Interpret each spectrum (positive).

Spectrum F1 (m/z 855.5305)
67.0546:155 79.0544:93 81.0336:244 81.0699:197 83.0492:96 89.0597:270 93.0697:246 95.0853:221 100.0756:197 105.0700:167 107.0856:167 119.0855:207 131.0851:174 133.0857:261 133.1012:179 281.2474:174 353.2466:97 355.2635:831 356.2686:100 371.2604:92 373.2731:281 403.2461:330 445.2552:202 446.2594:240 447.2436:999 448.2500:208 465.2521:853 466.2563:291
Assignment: Low-mass fragments fit 131.0851 C10H11+, 119.0855 C9H11+, 107.0856 C8H11+, 105.0700 C8H9+, 100.0756 C5H10NO+, 95.0853 C7H11+, 93.0697 C7H9+, 89.0597 C4H9O2+, 83.0492 C5H7O+, 81.0699 C6H9+, 81.0336 C5H5O+, 79.0544 C6H7+, 67.0546 C5H7+. Observed at 4.9 min.

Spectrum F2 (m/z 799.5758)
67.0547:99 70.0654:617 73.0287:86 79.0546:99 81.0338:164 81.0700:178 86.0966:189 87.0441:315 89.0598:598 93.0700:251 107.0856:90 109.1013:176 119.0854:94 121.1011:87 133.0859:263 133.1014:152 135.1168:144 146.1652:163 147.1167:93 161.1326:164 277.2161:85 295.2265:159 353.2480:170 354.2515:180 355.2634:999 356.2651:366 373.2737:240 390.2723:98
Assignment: Low-mass fragments fit 161.1326 C12H17+, 147.1167 C11H15+, 146.1652 C7H20N3+, 135.1168 C10H15+, 121.1011 C9H13+, 119.0854 C9H11+, 109.1013 C8H13+, 107.0856 C8H11+, 93.0700 C7H9+, 89.0598 C4H9O2+, 87.0441 C4H7O2+, 86.0966 C5H12N+, 81.0700 C6H9+, 81.0338 C5H5O+, 79.0546 C6H7+, 73.0287 C3H5O2+, 70.0654 C4H8N+, 67.0547 C5H7+. Observed at 5.0 min.

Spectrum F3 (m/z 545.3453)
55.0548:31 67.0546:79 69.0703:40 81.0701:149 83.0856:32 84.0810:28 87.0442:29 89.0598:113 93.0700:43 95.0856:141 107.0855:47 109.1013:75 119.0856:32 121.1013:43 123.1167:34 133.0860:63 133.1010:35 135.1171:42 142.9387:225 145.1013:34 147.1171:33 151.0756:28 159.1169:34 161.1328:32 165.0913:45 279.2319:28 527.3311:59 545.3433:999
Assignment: Low-mass fragments fit 161.1328 C12H17+, 159.1169 C12H15+, 147.1171 C11H15+, 145.1013 C11H13+, 135.1171 C10H15+, 123.1167 C9H15+, 121.1013 C9H13+, 119.0856 C9H11+, 109.1013 C8H13+, 107.0855 C8H11+, 95.0856 C7H11+, 93.0700 C7H9+, 89.0598 C4H9O2+, 87.0442 C4H7O2+, 84.0810 C5H10N+, 83.0856 C6H11+, 81.0701 C6H9+, 69.0703 C5H9+, 67.0546 C5H7+, 55.0548 C4H7+. Observed at 5.0 min.

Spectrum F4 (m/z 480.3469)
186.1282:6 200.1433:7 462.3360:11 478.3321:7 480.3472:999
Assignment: Tentative composition C31H46NO3+. Observed at 5.0 min.
Peak formulas, by exact mass: 186.1282 C13H16N+ | 200.1433 C14H18N+ | 462.3360 C31H44NO2+ (loss of H2O) | 480.3472 precursor

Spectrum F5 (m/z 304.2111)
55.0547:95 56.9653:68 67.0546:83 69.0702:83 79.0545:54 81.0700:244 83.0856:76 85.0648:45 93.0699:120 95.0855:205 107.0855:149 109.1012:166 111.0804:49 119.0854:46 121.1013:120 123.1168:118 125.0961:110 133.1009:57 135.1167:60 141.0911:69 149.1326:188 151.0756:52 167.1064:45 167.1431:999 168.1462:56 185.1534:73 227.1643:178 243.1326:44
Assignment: Likely formula C15H26O5 ([M+NH4]+, ion C15H30NO5+). Observed at 5.0 min.
Peak formulas, by exact mass: 55.0547 C4H7+ | 67.0546 C5H7+ | 69.0702 C5H9+ | 79.0545 C6H7+ | 81.0700 C6H9+ | 83.0856 C6H11+ | 85.0648 C5H9O+ | 93.0699 C7H9+ | 95.0855 C7H11+ | 107.0855 C8H11+ | 109.1012 C8H13+ | 111.0804 C7H11O+ | 119.0854 C9H11+ | 121.1013 C9H13+ | 123.1168 C9H15+ | 125.0961 C8H13O+ | 135.1167 C10H15+ | 141.0911 C8H13O2+ | 149.1326 C11H17+ | 151.0756 C9H11O2+ | 167.1064 C10H15O2+ | 167.1431 C11H19O+ | 185.1534 C11H21O2+ | 227.1643 C13H23O3+ (loss of C2H7NO2)

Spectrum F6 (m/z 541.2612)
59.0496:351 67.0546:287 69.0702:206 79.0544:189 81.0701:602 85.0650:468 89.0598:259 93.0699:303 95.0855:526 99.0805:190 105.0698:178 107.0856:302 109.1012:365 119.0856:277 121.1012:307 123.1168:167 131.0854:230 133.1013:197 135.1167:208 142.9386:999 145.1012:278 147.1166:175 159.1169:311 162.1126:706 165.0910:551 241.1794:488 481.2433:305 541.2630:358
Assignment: Tentative composition C27H41O11+. This scan alone may not settle the call. Observed at 5.0 min.
Peak formulas, by exact mass: 59.0496 C3H7O+ | 67.0546 C5H7+ | 69.0702 C5H9+ | 79.0544 C6H7+ | 81.0701 C6H9+ | 85.0650 C5H9O+ | 89.0598 C4H9O2+ | 93.0699 C7H9+ | 95.0855 C7H11+ | 99.0805 C6H11O+ | 105.0698 C8H9+ | 107.0856 C8H11+ | 109.1012 C8H13+ | 119.0856 C9H11+ | 121.1012 C9H13+ | 123.1168 C9H15+ | 131.0854 C10H11+ | 135.1167 C10H15+ | 145.1012 C11H13+ | 147.1166 C11H15+ | 159.1169 C12H15+ | 165.0910 C10H13O2+ | 241.1794 C14H25O3+ | 481.2433 C25H37O9+ (loss of C2H4O2) | 541.2630 precursor

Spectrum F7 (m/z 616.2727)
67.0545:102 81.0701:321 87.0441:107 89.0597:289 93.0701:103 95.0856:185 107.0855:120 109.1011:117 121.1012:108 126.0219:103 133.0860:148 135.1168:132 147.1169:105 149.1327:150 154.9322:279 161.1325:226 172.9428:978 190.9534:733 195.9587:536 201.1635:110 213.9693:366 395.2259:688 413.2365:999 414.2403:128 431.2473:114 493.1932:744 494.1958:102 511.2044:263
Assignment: Low-mass fragments fit 161.1325 C12H17+, 149.1327 C11H17+, 147.1169 C11H15+, 135.1168 C10H15+, 121.1012 C9H13+, 109.1011 C8H13+, 107.0855 C8H11+, 95.0856 C7H11+, 93.0701 C7H9+, 89.0597 C4H9O2+, 87.0441 C4H7O2+, 81.0701 C6H9+, 67.0545 C5H7+. Observed at 5.0 min.

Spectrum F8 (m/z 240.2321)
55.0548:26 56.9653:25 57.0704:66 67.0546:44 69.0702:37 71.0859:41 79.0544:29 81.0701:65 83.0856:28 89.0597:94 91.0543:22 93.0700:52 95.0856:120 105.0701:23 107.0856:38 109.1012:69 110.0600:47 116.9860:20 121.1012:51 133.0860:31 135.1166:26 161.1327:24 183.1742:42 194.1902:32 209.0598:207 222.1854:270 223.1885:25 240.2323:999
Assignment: Tentative composition C15H30NO+. Possibly formed in the source. Observed at 5.0 min.
Peak formulas, by exact mass: 55.0548 C4H7+ | 57.0704 C4H9+ | 67.0546 C5H7+ | 69.0702 C5H9+ | 71.0859 C5H11+ | 79.0544 C6H7+ | 81.0701 C6H9+ | 83.0856 C6H11+ | 91.0543 C7H7+ | 93.0700 C7H9+ | 95.0856 C7H11+ | 105.0701 C8H9+ | 107.0856 C8H11+ | 109.1012 C8H13+ | 121.1012 C9H13+ | 183.1742 C12H23O+ (loss of C3H7N) | 194.1902 C13H24N+ (loss of C2H6O) | 240.2323 precursor

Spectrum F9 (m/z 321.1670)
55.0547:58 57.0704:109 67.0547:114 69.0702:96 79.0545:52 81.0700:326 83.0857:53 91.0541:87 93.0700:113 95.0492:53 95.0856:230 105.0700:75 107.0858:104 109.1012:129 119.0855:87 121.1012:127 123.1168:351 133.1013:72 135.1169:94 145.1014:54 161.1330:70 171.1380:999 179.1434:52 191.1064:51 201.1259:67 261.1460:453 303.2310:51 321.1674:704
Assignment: Likely formula C16H26O5 ([M+Na]+, ion C16H26NaO5+). Observed at 5.0 min.
Peak formulas, by exact mass: 55.0547 C4H7+ | 57.0704 C4H9+ | 67.0547 C5H7+ | 69.0702 C5H9+ | 79.0545 C6H7+ | 81.0700 C6H9+ | 83.0857 C6H11+ | 91.0541 C7H7+ | 93.0700 C7H9+ | 95.0492 C6H7O+ | 95.0856 C7H11+ | 105.0700 C8H9+ | 107.0858 C8H11+ | 109.1012 C8H13+ | 119.0855 C9H11+ | 121.1012 C9H13+ | 123.1168 C9H15+ | 135.1169 C10H15+ | 145.1014 C11H13+ | 161.1330 C12H17+ | 171.1380 C10H19O2+ | 179.1434 C12H19O+ | 191.1064 C12H15O2+ | 201.1259 C12H18NaO+ | 261.1460 C14H22NaO3+ (loss of C2H4O2) | 321.1674 precursor

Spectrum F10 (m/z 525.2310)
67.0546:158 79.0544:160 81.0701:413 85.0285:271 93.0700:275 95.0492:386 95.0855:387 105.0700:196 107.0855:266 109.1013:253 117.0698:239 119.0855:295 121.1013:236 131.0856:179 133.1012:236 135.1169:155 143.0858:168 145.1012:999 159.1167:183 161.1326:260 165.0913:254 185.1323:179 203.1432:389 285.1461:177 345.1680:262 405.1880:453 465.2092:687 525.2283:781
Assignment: Likely formula C24H38O11 ([M+Na]+, ion C24H38NaO11+). Observed at 5.0 min.
Peak formulas, by exact mass: 67.0546 C5H7+ | 79.0544 C6H7+ | 81.0701 C6H9+ | 85.0285 C4H5O2+ | 93.0700 C7H9+ | 95.0492 C6H7O+ | 95.0855 C7H11+ | 105.0700 C8H9+ | 107.0855 C8H11+ | 109.1013 C8H13+ | 117.0698 C9H9+ | 119.0855 C9H11+ | 121.1013 C9H13+ | 131.0856 C10H11+ | 135.1169 C10H15+ | 143.0858 C11H11+ | 145.1012 C11H13+ | 159.1167 C12H15+ | 161.1326 C12H17+ | 165.0913 C10H13O2+ | 185.1323 C14H17+ | 203.1432 C14H19O+ | 285.1461 C16H22NaO3+ | 345.1680 C18H26NaO5+ | 405.1880 C20H30NaO7+ | 465.2092 C22H34NaO9+ (loss of C2H4O2) | 525.2283 precursor

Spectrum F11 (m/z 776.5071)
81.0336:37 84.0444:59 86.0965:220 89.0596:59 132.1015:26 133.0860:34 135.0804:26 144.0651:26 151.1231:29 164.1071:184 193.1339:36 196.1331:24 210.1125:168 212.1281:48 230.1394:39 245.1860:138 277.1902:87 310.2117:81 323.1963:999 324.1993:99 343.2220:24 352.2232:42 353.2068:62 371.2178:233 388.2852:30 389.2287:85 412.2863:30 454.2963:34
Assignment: Low-mass fragments fit 164.1071 C10H14NO+, 89.0596 C4H9O2+, 86.0965 C5H12N+, 84.0444 C4H6NO+. Observed at 5.0 min.

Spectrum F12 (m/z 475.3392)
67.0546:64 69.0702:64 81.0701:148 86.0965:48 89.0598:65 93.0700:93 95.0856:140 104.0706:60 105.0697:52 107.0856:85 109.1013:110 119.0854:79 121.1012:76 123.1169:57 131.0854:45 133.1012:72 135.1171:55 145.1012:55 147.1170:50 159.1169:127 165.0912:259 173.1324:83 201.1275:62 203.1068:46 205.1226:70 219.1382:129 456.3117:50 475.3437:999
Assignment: Low-mass fragments fit 173.1324 C13H17+, 159.1169 C12H15+, 147.1170 C11H15+, 145.1012 C11H13+, 135.1171 C10H15+, 131.0854 C10H11+, 123.1169 C9H15+, 121.1012 C9H13+, 119.0854 C9H11+, 109.1013 C8H13+, 107.0856 C8H11+, 105.0697 C8H9+, 104.0706 C4H10NO2+, 95.0856 C7H11+, 93.0700 C7H9+, 89.0598 C4H9O2+, 86.0965 C5H12N+, 81.0701 C6H9+, 69.0702 C5H9+, 67.0546 C5H7+. Observed at 5.0 min.

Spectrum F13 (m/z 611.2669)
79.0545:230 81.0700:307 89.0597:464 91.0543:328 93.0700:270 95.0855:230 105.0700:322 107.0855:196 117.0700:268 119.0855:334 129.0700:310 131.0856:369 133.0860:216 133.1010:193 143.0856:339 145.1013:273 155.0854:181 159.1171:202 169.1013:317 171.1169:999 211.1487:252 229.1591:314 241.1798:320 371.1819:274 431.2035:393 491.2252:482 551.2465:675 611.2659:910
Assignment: Tentative composition C28H44NaO13+. Observed at 5.1 min.
Peak formulas, by exact mass: 79.0545 C6H7+ | 81.0700 C6H9+ | 89.0597 C4H9O2+ | 91.0543 C7H7+ | 93.0700 C7H9+ | 95.0855 C7H11+ | 105.0700 C8H9+ | 107.0855 C8H11+ | 117.0700 C9H9+ | 119.0855 C9H11+ | 129.0700 C10H9+ | 131.0856 C10H11+ | 143.0856 C11H11+ | 145.1013 C11H13+ | 155.0854 C12H11+ | 159.1171 C12H15+ | 169.1013 C13H13+ | 171.1169 C13H15+ | 211.1487 C16H19+ | 229.1591 C16H21O+ | 241.1798 C14H25O3+ | 371.1819 C20H28NaO5+ | 431.2035 C22H32NaO7+ | 551.2465 C26H40NaO11+ (loss of C2H4O2) | 611.2659 precursor

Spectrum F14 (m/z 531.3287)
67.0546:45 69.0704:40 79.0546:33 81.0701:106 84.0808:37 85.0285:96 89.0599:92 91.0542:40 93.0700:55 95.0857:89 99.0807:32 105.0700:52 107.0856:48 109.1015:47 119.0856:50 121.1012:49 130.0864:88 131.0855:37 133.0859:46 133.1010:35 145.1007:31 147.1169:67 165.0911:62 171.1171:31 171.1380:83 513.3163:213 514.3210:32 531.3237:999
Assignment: Low-mass fragments fit 171.1380 C10H19O2+, 171.1171 C13H15+, 147.1169 C11H15+, 145.1007 C11H13+, 131.0855 C10H11+, 130.0864 C6H12NO2+, 121.1012 C9H13+, 119.0856 C9H11+, 109.1015 C8H13+, 107.0856 C8H11+, 105.0700 C8H9+, 99.0807 C6H11O+, 95.0857 C7H11+, 93.0700 C7H9+, 91.0542 C7H7+, 89.0599 C4H9O2+, 85.0285 C4H5O2+, 84.0808 C5H10N+, 81.0701 C6H9+, 79.0546 C6H7+, 69.0704 C5H9+, 67.0546 C5H7+. Formula candidates: C26H47N2O9+ (100% of fragment height). Observed at 5.1 min.

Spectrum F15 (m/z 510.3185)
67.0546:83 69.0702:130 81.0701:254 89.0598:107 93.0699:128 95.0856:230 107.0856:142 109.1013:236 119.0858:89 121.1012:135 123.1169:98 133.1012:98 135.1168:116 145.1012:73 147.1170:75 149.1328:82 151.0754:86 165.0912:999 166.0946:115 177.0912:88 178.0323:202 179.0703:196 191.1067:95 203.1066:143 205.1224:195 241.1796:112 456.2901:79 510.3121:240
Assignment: Likely formula C29H45NO5 ([M+Na]+, ion C29H45NNaO5+). Likely class: Steroids and steroid derivatives. This ion alone may not settle the call. Observed at 5.1 min.
Peak formulas, by exact mass: 67.0546 C5H7+ | 69.0702 C5H9+ | 81.0701 C6H9+ | 93.0699 C7H9+ | 95.0856 C7H11+ | 107.0856 C8H11+ | 109.1013 C8H13+ | 119.0858 C9H11+ | 121.1012 C9H13+ | 123.1169 C9H15+ | 135.1168 C10H15+ | 145.1012 C11H13+ | 147.1170 C11H15+ | 149.1328 C11H17+ | 151.0754 C9H11O2+ | 165.0912 C10H13O2+ | 177.0912 C11H13O2+ | 179.0703 C10H11O3+ | 191.1067 C12H15O2+ | 203.1066 C13H15O2+ | 205.1224 C13H17O2+ | 241.1796 C14H25O3+

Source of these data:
Sample origin: Homo sapiens
MS platform: Q Exactive
Study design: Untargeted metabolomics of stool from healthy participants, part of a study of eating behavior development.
Clinical group: healthy
Extract: ethanol-water (9:1)
Material: stool
Method: C18 RP-UHPLC, Q Exactive, positive mode
Study: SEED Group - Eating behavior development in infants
